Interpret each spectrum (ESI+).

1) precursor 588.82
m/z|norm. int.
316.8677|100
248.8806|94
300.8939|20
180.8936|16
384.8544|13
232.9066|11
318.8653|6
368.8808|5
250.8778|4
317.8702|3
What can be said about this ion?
Likely inorganic or metal-containing ion. Estimated probability 0.80. RT 160 s.

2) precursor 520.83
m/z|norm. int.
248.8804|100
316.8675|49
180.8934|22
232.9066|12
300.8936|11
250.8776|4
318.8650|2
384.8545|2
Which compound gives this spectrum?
Likely inorganic or metal-containing ion. Estimated probability 0.80. RT 161 s.

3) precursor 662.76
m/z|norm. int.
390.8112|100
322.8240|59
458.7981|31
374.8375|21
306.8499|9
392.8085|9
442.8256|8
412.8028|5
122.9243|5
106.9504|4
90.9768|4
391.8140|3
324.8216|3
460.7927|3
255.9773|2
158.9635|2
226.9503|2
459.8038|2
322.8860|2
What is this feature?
Likely inorganic or metal-containing ion. Estimated probability 0.80. RT 161 s.

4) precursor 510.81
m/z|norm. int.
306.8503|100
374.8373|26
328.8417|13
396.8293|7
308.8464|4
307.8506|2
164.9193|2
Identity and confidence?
Likely inorganic or metal-containing ion. Estimated probability 0.80. RT 162 s.

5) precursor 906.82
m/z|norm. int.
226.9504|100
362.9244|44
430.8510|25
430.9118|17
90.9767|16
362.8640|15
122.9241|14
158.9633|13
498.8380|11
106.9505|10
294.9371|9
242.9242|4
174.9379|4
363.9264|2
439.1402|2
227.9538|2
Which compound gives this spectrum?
Probably not a sample metabolite as such: salt cluster ion, C13H9O22F6Na12+. Estimated probability 0.81. RT 163 s.

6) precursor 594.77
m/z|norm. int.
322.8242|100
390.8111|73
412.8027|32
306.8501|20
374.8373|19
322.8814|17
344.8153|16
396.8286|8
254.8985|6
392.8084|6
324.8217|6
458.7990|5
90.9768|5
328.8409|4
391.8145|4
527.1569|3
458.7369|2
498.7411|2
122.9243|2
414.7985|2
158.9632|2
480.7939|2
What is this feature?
Likely inorganic or metal-containing ion. Estimated probability 0.80. RT 163 s.

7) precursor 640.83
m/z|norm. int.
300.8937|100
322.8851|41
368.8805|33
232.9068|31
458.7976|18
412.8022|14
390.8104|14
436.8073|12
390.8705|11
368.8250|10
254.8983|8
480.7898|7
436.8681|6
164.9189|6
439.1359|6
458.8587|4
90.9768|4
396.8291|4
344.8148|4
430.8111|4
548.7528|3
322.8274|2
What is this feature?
Likely inorganic or metal-containing ion. Estimated probability 0.80. RT 165 s.

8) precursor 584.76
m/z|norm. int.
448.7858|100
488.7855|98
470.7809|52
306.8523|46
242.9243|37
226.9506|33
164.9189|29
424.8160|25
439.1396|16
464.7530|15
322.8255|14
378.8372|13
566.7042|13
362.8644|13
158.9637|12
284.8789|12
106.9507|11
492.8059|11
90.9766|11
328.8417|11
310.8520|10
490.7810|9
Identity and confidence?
Likely inorganic or metal-containing ion. Estimated probability 0.65. RT 165 s.

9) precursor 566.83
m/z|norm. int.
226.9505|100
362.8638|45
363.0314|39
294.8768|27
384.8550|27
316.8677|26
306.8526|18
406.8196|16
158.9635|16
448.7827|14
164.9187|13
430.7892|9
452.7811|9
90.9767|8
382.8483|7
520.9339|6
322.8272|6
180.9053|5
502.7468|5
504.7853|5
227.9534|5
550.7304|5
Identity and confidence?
Likely inorganic or metal-containing ion. Estimated probability 0.65. RT 166 s.

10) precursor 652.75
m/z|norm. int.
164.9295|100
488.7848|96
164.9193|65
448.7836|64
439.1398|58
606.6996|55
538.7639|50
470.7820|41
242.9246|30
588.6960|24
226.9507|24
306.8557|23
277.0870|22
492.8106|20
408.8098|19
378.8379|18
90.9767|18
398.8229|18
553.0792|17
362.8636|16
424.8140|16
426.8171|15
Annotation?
Likely inorganic or metal-containing ion. Estimated probability 0.65. RT 166 s.

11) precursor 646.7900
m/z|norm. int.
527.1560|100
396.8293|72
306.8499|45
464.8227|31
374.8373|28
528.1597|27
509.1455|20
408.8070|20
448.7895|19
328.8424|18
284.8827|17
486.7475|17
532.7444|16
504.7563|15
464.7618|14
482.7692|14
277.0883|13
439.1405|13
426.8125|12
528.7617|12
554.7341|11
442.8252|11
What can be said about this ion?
Likely inorganic or metal-containing ion. Estimated probability 0.65. RT 167 s.

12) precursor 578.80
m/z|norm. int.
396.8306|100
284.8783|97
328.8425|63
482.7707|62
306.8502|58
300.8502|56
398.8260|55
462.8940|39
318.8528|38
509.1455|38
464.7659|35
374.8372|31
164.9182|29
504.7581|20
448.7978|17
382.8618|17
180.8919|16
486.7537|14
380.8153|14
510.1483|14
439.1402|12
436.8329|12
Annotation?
Likely inorganic or metal-containing ion. Estimated probability 0.65. RT 167 s.

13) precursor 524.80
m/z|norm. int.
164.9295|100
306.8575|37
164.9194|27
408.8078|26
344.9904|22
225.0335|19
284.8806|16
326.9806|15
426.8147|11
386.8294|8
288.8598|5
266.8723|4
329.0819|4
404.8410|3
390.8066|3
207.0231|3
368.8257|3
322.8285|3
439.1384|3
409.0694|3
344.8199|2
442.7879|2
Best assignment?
Likely inorganic or metal-containing ion. Estimated probability 0.65. RT 168 s.

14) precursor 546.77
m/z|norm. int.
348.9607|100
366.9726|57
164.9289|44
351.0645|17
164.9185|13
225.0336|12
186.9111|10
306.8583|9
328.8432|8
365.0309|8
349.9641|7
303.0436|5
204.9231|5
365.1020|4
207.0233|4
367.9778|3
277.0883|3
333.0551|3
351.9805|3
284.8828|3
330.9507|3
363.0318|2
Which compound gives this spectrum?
Likely inorganic or metal-containing ion. Estimated probability 0.65. RT 169 s.

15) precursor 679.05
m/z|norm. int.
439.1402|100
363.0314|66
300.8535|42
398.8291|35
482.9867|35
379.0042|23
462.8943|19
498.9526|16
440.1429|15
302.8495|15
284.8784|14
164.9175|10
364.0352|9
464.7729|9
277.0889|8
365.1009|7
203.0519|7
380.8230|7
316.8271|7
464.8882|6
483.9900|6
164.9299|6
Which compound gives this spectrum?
Likely inorganic or metal-containing ion. Estimated probability 0.65. RT 169 s.

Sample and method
Species: Nostoc punctiforme
Instrument: Q Exactive
Study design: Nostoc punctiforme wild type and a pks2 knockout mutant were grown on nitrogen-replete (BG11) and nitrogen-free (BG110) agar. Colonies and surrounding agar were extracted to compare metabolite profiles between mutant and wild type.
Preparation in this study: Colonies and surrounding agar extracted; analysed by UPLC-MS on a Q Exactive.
Extract: agar surrounding colonies
Strain: ATCC 29133 (PCC 73102)
Genotype: pks2 knockout
Dataset: Nostoc punctiforme ATCC 29133
Accession: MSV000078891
